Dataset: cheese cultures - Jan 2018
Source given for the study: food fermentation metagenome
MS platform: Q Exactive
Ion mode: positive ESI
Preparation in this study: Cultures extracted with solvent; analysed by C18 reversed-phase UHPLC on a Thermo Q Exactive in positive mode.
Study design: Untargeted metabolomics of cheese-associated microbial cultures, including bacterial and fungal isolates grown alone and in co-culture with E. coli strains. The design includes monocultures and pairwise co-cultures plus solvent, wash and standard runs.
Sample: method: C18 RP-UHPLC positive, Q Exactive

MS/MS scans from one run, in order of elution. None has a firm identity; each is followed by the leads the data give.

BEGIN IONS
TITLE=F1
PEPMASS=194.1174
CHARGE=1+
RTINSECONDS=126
194.117 100 C11H16NO2+ (precursor)
135.044 56 C8H7O2+ (C3H9N lost)
58.066 18 C3H8N+
111.968 4
136.047 3
107.049 3 C7H7O+ (C4H9NO lost)
129.979 2
71.952 2
170.973 2
141.970 2
END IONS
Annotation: Ion C11H16NO2+, likely [M]+ of C11H16NO2; structure open. (p = 0.88).
Structure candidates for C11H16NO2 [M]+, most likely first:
- (4-carboxyphenyl)methyl-trimethylazanium, C[N+](C)(C)Cc1ccc(C(=O)O)cc1 (0.57)
- (3-carboxyphenyl)methyl-trimethylazanium, C[N+](C)(C)Cc1cccc(C(=O)O)c1 (0.06)
- other (0.37)

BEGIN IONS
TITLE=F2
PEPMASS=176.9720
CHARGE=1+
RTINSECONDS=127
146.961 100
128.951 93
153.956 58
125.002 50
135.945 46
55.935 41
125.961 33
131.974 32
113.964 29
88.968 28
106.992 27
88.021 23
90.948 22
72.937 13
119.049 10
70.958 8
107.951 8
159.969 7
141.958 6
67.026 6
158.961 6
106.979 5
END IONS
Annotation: Likely inorganic or metal-containing ion. (p = 0.80)

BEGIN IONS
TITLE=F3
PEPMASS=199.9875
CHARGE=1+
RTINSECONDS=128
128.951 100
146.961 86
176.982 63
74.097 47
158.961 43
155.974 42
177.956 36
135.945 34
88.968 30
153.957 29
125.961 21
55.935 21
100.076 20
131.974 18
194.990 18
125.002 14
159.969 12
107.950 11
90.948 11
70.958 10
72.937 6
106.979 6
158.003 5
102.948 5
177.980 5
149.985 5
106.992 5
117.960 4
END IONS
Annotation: Likely inorganic or metal-containing ion. (p = 0.80)

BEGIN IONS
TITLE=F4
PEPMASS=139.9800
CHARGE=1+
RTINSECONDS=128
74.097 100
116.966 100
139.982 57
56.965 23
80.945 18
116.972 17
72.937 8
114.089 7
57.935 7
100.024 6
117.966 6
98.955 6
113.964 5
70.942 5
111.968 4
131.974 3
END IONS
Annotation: Likely inorganic or metal-containing ion. (p = 0.80)

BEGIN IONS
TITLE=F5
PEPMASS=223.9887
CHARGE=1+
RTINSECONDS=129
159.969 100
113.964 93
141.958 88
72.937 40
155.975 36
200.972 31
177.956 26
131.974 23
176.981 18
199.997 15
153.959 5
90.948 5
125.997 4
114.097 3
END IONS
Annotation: Likely inorganic or metal-containing ion. (p = 0.80)

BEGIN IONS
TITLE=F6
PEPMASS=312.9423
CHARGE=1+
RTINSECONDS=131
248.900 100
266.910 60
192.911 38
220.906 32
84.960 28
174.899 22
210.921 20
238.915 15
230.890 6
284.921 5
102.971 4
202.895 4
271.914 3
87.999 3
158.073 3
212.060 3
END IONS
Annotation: Likely inorganic or metal-containing ion. (p = 0.80)

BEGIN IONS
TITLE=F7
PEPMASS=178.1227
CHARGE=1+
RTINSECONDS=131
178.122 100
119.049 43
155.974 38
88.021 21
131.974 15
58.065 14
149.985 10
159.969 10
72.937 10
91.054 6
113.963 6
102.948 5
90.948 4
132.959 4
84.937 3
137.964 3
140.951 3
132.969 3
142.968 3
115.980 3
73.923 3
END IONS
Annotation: The ion is C11H16NO+.

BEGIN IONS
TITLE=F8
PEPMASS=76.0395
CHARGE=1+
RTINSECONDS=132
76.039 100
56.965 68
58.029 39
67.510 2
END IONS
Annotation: The ion is C2H6NO2+. This scan alone may not settle the call.
